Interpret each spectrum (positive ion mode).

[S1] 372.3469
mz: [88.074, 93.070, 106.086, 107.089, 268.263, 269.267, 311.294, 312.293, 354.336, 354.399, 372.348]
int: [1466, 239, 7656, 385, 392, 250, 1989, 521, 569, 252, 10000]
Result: [M+H]+ of C22H45NO3; probably N,N-bis(2-hydroxyethyl)octadecanamide, CCCCCCCCCCCCCCCCCC(=O)N(CCO)CCO or a near isomer. Retention 7.5 min.
Structure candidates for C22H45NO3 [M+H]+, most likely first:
- N,N-bis(2-hydroxyethyl)octadecanamide, CCCCCCCCCCCCCCCCCC(=O)N(CCO)CCO (74%)
- not listed (26%)
Assigned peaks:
- 88.074 C4H10NO+
- 106.086 C4H12NO2+
- 268.263 C17H34NO+
- 311.294 C20H39O2+
- 354.336 C22H44NO2+
- 372.348 C22H46NO3+ precursor

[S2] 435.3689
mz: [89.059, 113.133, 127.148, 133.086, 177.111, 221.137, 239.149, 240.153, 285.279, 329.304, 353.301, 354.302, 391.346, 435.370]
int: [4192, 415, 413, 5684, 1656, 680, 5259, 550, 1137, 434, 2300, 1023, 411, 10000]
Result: [M+H]+ of C24H50O6; a weak lead is CCCCCCCCCCCCCCOCCOCCOCCOCCOCCO or something close to it. Likely class: Organooxygen compounds. Retention 7.6 min.
Structure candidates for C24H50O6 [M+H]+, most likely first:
- CCCCCCCCCCCCCCOCCOCCOCCOCCOCCO (28%)
- not listed (72%)
Assigned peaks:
- 113.133 C8H17+
- 127.148 C9H19+
- 239.149 C10H23O6+
- 285.279 C18H37O2+
- 329.304 C20H41O3+
- 435.370 C24H51O6+ precursor

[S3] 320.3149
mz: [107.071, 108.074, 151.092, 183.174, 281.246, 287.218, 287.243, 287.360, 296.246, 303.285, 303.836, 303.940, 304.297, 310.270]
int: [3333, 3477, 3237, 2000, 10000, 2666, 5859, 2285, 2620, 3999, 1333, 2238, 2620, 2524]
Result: Best ion formula, uncertain: C18H42NO3+. This scan alone may not settle the call. Some main peaks are unassigned, so the spectrum may be mixed. Retention 7.7 min.

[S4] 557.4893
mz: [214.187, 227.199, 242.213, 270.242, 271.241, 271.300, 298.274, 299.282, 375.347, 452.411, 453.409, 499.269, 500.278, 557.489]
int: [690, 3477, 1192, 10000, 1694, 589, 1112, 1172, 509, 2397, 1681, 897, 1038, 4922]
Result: Ranked ion formulas (unconfirmed): C32H65N2O5+, score 0.31. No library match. Retention 7.8 min.

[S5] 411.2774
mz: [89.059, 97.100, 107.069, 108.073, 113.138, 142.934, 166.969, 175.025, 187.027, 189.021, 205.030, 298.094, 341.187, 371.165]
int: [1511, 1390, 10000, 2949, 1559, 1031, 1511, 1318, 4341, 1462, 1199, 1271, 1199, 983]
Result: By mass alone: 107.069 C4H11O3+, 97.100 C7H13+, 89.059 C4H9O2+. No formula scored well. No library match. Retention 7.8 min.

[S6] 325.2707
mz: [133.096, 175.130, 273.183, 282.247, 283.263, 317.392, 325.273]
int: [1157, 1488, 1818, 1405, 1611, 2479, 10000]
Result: Best ion formula, uncertain: C18H38NaO3+. Another ion of the same compound would help confirm this. Retention 7.8 min.

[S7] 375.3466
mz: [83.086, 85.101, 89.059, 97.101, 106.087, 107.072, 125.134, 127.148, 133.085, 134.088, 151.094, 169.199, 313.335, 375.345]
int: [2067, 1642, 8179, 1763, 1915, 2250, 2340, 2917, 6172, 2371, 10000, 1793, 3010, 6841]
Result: Ion C22H47O4+, likely [M+H]+ of C22H46O4; structure open. Retention 7.8 min.

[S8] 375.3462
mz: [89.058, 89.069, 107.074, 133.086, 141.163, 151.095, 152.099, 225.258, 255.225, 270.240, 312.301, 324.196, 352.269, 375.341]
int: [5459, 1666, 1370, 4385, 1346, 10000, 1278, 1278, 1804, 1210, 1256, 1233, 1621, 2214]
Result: [M+H]+ of C22H46O4; a weak lead is 2-[2-(2-hexadecoxyethoxy)ethoxy]ethanol, CCCCCCCCCCCCCCCCOCCOCCOCCO or something close to it. Retention 7.8 min.
Structure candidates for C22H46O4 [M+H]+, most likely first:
- 2-[2-(2-hexadecoxyethoxy)ethoxy]ethanol, CCCCCCCCCCCCCCCCOCCOCCOCCO (60%)
- not listed (40%)
Assigned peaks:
- 141.163 C10H21+
- 151.095 C6H15O4+
- 225.258 C16H33+

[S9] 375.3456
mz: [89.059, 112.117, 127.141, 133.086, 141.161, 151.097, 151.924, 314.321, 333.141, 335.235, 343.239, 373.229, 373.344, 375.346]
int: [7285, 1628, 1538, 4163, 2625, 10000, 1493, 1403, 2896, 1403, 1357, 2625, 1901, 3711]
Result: [M+H]+ of C22H46O4; a weak lead is 2-[2-(2-hexadecoxyethoxy)ethoxy]ethanol, CCCCCCCCCCCCCCCCOCCOCCOCCO or something close to it. Retention 7.9 min.
Structure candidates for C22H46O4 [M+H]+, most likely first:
- 2-[2-(2-hexadecoxyethoxy)ethoxy]ethanol, CCCCCCCCCCCCCCCCOCCOCCOCCO (60%)
- not listed (40%)
Assigned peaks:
- 151.097 C6H15O4+

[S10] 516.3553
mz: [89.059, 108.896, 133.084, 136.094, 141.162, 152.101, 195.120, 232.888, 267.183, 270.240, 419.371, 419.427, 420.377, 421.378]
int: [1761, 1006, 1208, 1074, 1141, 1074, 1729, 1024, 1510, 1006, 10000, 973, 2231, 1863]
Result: [M+NH4]+ of C24H50O8S; a weak lead is CCCCCCCCCCCCCCCCOCCOCCOCCOCCOS(=O)(=O)O or something close to it. This scan alone may not settle the call. Retention 7.9 min.
Structure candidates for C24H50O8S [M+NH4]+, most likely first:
- CCCCCCCCCCCCCCCCOCCOCCOCCOCCOS(=O)(=O)O (58%)
- not listed (42%)
Assigned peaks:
- 89.059 C4H9O2+
- 195.120 C12H19S+
- 419.371 C24H51O5+

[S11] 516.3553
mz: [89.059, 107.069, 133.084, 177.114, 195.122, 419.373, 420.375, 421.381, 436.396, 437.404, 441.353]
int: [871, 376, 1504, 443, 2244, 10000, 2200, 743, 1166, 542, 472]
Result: [M+NH4]+ of C24H50O8S; a weak lead is CCCCCCCCCCCCCCCCOCCOCCOCCOCCOS(=O)(=O)O or something close to it. Retention 7.9 min.
Structure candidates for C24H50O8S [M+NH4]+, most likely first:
- CCCCCCCCCCCCCCCCOCCOCCOCCOCCOS(=O)(=O)O (61%)
- not listed (39%)
Assigned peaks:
- 89.059 C4H9O2+
- 133.084 C6H13O3+
- 177.114 C8H17O4+
- 195.122 C8H19O5+
- 419.373 C24H51O5+

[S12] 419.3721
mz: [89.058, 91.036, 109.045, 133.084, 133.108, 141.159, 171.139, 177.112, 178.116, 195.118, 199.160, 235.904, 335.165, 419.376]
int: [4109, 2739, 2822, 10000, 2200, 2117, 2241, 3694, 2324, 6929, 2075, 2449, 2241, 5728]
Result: Composition C24H51O5+; not identified further. This scan alone may not settle the call. Some main peaks are unassigned, so the spectrum may be mixed. Retention 7.9 min.

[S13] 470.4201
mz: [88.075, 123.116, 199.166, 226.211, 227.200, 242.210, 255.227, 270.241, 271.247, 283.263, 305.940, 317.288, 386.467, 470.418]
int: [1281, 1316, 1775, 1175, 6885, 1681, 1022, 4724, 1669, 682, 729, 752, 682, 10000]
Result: Best ion formula, uncertain: C28H56NO4+. Retention 8.0 min.
Assigned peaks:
- 88.075 C4H10NO+
- 123.116 C9H15+
- 227.200 C14H27O2+
- 242.210 C14H28NO2+
- 270.241 C16H32NO2+
- 283.263 C18H35O2+
- 470.418 C28H56NO4+ precursor

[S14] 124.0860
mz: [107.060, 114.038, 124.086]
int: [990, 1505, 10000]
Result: Best ion formula, uncertain: C6H10N3+. This scan alone may not settle the call. Retention 8.5 min.

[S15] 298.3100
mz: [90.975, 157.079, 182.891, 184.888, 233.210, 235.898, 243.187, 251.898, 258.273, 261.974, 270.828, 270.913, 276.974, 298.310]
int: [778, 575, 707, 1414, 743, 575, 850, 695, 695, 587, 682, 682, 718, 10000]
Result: Best ion formula, uncertain: C19H40NO+. Retention 8.5 min.

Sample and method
Study organism: Homo sapiens
MS platform: maXis
Preparation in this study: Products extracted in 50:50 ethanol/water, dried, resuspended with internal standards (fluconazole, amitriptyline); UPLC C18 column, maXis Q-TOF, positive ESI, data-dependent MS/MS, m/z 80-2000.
This injection: material: personal beauty product; method: UPLC-Q-TOF maXis positive mode
Data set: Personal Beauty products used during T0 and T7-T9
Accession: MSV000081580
